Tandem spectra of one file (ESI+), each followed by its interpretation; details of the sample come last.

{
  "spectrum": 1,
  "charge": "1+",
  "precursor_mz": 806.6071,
  "peaks": [[93.0698, 5, "C7H9+"], [95.0856, 5, "C7H11+"], [119.0855, 5, "C9H11+"], [184.0730, 100, "C5H15NO4P+"], [278.2837, 17, "C19H36N+"], [322.3461, 6, "C22H44N+"], [361.2733, 6, "C23H37O3+"], [387.2885, 43, "C25H39O3+"], [392.2920, 5], [415.3197, 17, "C27H43O3+"], [420.3229, 9]]
}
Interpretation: Tentative composition C47H85NO7P+. Retention 62.5 min.

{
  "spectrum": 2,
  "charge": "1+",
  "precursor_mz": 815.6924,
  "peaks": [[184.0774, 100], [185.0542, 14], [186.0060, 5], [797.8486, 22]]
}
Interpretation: Tentative composition C47H94N2O6P+. What was isolated is the M+2 isotope of that ion. Retention 62.6 min.

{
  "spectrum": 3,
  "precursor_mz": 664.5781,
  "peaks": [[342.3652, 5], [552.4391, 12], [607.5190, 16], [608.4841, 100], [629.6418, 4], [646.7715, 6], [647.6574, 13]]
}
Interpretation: Tentative composition C41H76NO5+. What was isolated is the M+2 isotope of that ion. Retention 62.6 min.

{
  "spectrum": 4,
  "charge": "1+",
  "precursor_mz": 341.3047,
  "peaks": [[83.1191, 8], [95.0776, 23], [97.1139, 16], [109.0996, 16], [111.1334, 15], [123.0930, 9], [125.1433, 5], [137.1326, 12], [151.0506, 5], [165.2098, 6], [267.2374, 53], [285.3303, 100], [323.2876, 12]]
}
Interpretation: Tentative composition C21H41O3+. May be an in-source fragment. Retention 62.6 min.

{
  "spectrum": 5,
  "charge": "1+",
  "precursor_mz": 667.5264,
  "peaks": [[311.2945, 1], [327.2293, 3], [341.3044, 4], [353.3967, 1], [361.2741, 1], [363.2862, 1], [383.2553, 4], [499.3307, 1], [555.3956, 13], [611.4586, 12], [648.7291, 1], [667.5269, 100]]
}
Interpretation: The ion is C41H72NaO5+. Retention 62.6 min.

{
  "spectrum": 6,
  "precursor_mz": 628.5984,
  "peaks": [[250.2528, 11, "C17H32N+"], [252.2685, 6, "C17H34N+"], [262.2530, 100, "C18H32N+"], [264.2685, 57, "C18H34N+"], [280.2634, 22, "C18H34NO+"], [282.2791, 12, "C18H36NO+"], [610.5919, 6, "C42H76NO+ (loss of H2O)"], [628.6010, 11, "C42H78NO2+ precursor"]]
}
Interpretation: Ion C42H78NO2+, likely [M+H-H2O]+ of C42H79NO3; structure open. A better scan would help confirm this. Retention 62.7 min.

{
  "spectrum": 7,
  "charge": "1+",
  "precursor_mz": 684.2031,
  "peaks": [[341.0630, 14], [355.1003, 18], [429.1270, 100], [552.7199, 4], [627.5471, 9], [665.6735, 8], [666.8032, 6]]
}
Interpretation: Reads as siloxane background ion. A better scan would help confirm this. Retention 62.7 min.

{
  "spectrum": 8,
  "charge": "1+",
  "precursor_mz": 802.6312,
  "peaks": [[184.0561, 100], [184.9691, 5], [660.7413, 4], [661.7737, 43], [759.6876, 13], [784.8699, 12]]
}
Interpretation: Tentative composition C45H89NO8P+. Retention 62.7 min.

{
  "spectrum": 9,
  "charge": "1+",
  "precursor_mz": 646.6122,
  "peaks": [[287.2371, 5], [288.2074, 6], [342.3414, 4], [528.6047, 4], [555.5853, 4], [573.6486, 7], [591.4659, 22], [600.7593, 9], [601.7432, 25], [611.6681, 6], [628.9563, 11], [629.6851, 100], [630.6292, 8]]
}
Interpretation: Tentative composition C42H80NO3+. A better scan would help confirm this. Some main peaks are unassigned, so the spectrum may be mixed. Retention 62.7 min.

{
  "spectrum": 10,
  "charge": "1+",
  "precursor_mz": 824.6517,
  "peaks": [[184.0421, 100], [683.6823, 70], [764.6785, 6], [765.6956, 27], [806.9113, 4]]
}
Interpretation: Tentative composition C48H91NO7P+. A better scan would help confirm this. Retention 62.8 min.

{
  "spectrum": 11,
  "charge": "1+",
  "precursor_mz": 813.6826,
  "peaks": [[184.1091, 100, "C6H19NO3P+"], [185.0672, 15, "C4H14N2O4P+"], [796.7806, 28]]
}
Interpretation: Tentatively the lipid SM 42:2;O2 (C47H93N2O6P, [M+H]+). Retention 62.8 min.

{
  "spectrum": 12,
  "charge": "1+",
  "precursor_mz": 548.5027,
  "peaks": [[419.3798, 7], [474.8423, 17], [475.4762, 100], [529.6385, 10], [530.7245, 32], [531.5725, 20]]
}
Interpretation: Likely the lipid Cer 35:3;O2 (C35H65NO3, [M+H]+). A better scan would help confirm this. Retention 62.8 min.

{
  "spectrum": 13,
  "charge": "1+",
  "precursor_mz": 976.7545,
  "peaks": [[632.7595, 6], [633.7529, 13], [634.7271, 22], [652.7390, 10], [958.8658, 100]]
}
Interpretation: Tentative composition C54H104NO13+. What was isolated is the M+2 isotope of that ion. Retention 62.9 min.

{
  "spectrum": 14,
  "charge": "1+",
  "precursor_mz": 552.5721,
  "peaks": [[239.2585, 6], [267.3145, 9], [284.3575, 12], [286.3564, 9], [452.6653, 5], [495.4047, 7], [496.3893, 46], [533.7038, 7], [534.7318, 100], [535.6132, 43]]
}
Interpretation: Tentative composition C36H74NO2+. A better scan would help confirm this. Retention 62.9 min.

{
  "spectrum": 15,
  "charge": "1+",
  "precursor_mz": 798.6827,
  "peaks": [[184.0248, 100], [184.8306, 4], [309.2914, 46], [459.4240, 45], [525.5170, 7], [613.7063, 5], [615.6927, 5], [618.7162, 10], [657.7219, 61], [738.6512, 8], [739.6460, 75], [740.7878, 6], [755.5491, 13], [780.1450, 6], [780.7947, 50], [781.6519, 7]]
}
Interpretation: Tentative composition C47H92NO8+. This ion alone may not settle the call. Retention 63.0 min.

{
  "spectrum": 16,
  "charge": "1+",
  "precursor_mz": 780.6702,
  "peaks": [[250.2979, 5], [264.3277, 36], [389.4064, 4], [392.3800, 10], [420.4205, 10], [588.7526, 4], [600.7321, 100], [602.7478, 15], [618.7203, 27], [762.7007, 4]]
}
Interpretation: The ion is C47H90NO7+. A better scan would help confirm this. Some main peaks are unassigned, so the spectrum may be mixed. Retention 63.1 min.

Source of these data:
Source: Homo sapiens
Acquired on: LTQ Orbitrap Velos
This injection: method: lipidomics LC-MS/MS, HSST3 column, positive mode; time: 36 h; material: primary lung fibroblasts; treatment: mock infection (control)
Data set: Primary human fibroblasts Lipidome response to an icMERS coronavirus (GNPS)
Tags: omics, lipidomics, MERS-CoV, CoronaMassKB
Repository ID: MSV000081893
